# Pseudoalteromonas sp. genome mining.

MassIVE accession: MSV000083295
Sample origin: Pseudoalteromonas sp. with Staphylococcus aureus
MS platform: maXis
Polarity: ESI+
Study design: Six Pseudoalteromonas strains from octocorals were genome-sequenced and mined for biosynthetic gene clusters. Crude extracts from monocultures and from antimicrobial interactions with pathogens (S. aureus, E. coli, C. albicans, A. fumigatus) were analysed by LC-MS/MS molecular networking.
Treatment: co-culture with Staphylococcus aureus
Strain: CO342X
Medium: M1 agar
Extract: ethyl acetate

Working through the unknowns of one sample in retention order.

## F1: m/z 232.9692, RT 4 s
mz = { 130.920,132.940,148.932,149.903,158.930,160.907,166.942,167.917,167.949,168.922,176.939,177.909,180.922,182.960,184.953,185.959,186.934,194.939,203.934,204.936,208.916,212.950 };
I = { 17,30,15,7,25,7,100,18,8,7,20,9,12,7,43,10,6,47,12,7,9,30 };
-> Likely inorganic or metal-containing ion. A better scan would help confirm this.

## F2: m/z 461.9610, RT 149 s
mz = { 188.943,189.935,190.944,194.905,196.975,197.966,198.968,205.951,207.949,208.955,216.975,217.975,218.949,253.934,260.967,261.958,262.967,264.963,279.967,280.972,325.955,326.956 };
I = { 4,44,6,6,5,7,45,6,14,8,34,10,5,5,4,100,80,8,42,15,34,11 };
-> Likely inorganic or metal-containing ion.

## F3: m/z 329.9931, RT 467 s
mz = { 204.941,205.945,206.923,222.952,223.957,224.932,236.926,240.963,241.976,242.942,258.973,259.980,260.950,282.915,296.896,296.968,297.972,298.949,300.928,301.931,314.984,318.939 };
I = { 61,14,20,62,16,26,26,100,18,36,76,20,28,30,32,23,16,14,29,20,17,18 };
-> Likely inorganic or metal-containing ion. A better scan would help confirm this.

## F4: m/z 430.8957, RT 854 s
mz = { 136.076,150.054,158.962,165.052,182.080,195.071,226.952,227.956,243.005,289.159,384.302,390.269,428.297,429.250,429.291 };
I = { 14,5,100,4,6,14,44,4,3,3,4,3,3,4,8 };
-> Likely inorganic or metal-containing ion.

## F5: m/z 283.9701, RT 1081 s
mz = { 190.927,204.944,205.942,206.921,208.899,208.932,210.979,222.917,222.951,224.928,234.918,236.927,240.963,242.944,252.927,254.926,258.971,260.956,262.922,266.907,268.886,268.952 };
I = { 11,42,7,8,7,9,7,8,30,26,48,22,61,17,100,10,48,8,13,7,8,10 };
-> Likely inorganic or metal-containing ion.
